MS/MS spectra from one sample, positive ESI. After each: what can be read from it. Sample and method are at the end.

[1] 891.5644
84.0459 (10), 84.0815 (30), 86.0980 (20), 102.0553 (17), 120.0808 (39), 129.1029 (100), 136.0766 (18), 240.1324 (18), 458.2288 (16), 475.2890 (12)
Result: Small ions: 136.0766 C8H10NO+, 129.1029 C6H13N2O+, 120.0808 C8H10N+, 102.0553 C4H8NO2+, 84.0815 C5H10N+. Commonly read as 136.0766 (tyrosine immonium), 120.0808 (phenylalanine immonium), 84.0815 (lysine or pipecolate immonium), though other structures fit. Elutes at 5.1 min.

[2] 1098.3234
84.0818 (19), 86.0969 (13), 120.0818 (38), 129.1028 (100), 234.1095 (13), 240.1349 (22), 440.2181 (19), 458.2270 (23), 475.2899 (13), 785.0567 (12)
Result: Small ions: 120.0818 C8H10N+, 86.0969 C5H12N+, 84.0818 C5H10N+. Commonly read as 120.0818 (phenylalanine immonium), 84.0818 (lysine or pipecolate immonium), though other structures fit. Elutes at 4.9 min.

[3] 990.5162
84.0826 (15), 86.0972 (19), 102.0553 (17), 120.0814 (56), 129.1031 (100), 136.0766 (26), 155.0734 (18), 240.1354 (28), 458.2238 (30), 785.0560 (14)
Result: Small ions: 136.0766 C8H10NO+, 129.1031 C6H13N2O+, 120.0814 C8H10N+, 102.0553 C4H8NO2+, 86.0972 C5H12N+. Commonly read as 136.0766 (tyrosine immonium), 120.0814 (phenylalanine immonium), 86.0972 (leucine or isoleucine immonium), though other structures fit. Elutes at 5.1 min.

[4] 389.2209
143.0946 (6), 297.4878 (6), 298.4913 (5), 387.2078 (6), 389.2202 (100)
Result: Ion formula probably C21H25N8+. A better scan would help confirm this. Elutes at 5.2 min.

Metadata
Species: Mus musculus
Mass spectrometer: impact
Preparation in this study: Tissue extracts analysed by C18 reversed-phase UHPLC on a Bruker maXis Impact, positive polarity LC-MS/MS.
Sample metadata: method: C18 RP-UHPLC positive maXis Impact; treatment: Trichomonas colonization; material: uterus
